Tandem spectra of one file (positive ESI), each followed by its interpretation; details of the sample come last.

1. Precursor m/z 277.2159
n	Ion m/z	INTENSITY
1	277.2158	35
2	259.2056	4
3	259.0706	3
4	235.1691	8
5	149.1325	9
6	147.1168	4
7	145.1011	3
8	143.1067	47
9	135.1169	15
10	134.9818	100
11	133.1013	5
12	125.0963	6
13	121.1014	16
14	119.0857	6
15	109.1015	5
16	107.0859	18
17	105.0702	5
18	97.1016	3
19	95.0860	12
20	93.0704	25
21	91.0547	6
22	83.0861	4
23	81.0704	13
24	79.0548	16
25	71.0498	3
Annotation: Composition C18H29O2+; not identified further. Confidence 1.00. RT 12.4 min.
Peak formulas, by exact mass: 79.0548 C6H7+; 81.0704 C6H9+; 83.0861 C6H11+; 91.0547 C7H7+; 93.0704 C7H9+; 95.0860 C7H11+; 105.0702 C8H9+; 107.0859 C8H11+; 109.1015 C8H13+; 119.0857 C9H11+; 121.1014 C9H13+; 125.0963 C8H13O+; 133.1013 C10H13+; 135.1169 C10H15+; 143.1067 C8H15O2+; 149.1325 C11H17+; 235.1691 C15H23O2+; 277.2158 C18H29O2+ (precursor)

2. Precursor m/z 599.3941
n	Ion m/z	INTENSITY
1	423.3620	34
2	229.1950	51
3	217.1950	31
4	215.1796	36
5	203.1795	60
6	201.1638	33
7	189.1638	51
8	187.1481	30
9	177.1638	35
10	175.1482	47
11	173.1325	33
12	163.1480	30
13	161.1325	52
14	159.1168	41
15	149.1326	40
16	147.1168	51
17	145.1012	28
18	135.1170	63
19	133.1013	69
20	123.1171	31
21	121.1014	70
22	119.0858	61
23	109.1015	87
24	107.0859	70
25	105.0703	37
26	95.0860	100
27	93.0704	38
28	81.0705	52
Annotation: [M+H-2H2O]+ of C36H58O9; a weak lead is soyasapogenol B 3-O-beta-glucuronide, CC1(C)CC(O)C2(C)CCC3(C)C(=CCC4C5(C)CCC(OC6OC(C(=O)O)C(O)C(O)C6O)C(C)(CO)C5CCC43C)C2C1 or something close to it. Confidence 0.50. RT 12.4 min.
Structure candidates for C36H58O9 [M+H-2H2O]+, most likely first: soyasapogenol B 3-O-beta-glucuronide, CC1(C)CC(O)C2(C)CCC3(C)C(=CCC4C5(C)CCC(OC6OC(C(=O)O)C(O)C(O)C6O)C(C)(CO)C5CCC43C)C2C1 (0.24); none of these (0.76)
Peak formulas, by exact mass: 81.0705 C6H9+; 93.0704 C7H9+; 95.0860 C7H11+; 105.0703 C8H9+; 107.0859 C8H11+; 109.1015 C8H13+; 119.0858 C9H11+; 121.1014 C9H13+; 123.1171 C9H15+; 133.1013 C10H13+; 135.1170 C10H15+; 145.1012 C11H13+; 147.1168 C11H15+; 149.1326 C11H17+; 159.1168 C12H15+; 161.1325 C12H17+; 163.1480 C12H19+; 173.1325 C13H17+; 175.1482 C13H19+; 177.1638 C13H21+; 187.1481 C14H19+; 189.1638 C14H21+; 201.1638 C15H21+; 203.1795 C15H23+; 215.1796 C16H23+; 217.1950 C16H25+; 229.1950 C17H25+; 423.3620 C30H47O+

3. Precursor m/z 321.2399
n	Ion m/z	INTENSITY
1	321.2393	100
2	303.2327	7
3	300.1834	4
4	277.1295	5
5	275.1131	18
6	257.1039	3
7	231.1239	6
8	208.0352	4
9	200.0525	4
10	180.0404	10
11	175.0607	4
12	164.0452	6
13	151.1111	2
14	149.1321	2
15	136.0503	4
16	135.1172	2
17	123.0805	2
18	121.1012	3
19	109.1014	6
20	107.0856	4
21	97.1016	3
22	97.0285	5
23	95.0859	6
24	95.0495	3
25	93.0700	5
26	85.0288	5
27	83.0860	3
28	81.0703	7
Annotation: Tentative composition C18H34NaO3+. The call may need more than this one scan. RT 12.4 min.

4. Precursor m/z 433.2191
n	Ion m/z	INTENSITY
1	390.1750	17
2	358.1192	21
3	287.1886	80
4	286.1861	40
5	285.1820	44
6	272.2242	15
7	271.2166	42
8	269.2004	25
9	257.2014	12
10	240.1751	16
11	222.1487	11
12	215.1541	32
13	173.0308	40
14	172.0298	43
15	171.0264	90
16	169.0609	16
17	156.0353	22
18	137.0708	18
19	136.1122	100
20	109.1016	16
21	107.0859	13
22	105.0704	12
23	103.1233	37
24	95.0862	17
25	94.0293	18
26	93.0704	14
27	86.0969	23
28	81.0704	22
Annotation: Small ions: 169.0609 C7H9N2O3+, 137.0708 C7H9N2O+, 136.1122 C9H14N+, 109.1016 C8H13+, 107.0859 C8H11+, 105.0704 C8H9+, 103.1233 C5H15N2+, 95.0862 C7H11+, 94.0293 C5H4NO+, 93.0704 C7H9+, 86.0969 C5H12N+, 81.0704 C6H9+. Formula: undetermined. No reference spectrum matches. RT 12.6 min.

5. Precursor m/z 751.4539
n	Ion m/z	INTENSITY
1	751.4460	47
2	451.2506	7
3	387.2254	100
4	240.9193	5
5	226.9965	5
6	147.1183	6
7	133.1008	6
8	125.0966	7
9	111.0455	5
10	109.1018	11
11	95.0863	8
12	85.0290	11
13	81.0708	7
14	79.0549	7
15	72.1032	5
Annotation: Small ions: 125.0966 C8H13O+, 109.1018 C8H13+, 95.0863 C7H11+, 85.0290 C4H5O2+, 79.0549 C6H7+. Formula: undetermined. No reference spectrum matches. RT 12.6 min.

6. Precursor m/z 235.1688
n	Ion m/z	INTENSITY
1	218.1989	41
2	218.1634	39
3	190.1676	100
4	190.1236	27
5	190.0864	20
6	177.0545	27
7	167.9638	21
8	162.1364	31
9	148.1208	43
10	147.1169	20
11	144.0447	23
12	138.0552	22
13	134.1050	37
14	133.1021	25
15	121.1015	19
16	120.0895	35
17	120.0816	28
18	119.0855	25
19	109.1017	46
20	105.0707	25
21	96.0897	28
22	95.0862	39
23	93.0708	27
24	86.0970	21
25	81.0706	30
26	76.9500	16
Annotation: Small ions: 147.1169 C11H15+, 121.1015 C9H13+, 119.0855 C9H11+, 109.1017 C8H13+, 95.0862 C7H11+, 86.0970 C5H12N+. Formula: undetermined. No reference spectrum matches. RT 12.6 min.

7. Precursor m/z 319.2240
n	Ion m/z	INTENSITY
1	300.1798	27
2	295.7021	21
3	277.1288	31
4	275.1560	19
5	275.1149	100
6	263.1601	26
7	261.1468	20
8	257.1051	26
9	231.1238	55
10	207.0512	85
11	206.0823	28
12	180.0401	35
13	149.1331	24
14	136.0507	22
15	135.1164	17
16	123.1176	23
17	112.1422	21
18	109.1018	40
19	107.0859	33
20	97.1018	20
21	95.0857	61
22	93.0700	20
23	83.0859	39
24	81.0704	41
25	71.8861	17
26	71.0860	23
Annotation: Composition C18H32NaO3+; not identified further. Another ion of the same compound would help confirm this. Much of the strong signal is not assigned to this ion. RT 12.8 min.

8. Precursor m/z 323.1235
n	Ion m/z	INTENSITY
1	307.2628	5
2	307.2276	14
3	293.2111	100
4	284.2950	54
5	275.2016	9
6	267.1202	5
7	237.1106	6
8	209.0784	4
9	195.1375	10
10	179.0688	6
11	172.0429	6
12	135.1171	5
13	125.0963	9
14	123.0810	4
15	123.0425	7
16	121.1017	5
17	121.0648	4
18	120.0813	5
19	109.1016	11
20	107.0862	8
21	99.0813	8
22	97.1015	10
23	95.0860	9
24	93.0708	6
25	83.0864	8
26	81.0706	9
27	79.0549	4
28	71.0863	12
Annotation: Small ions: 135.1171 C10H15+, 125.0963 C8H13O+, 109.1016 C8H13+, 107.0862 C8H11+, 97.1015 C7H13+, 95.0860 C7H11+. Formula: undetermined. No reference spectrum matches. RT 12.8 min.

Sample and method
Species: Streptomyces clavuligerus
Run details: strain: ATCC 27064
Dataset: Streptomyces clavuligerus Lab
Keywords: Specialized metabolites
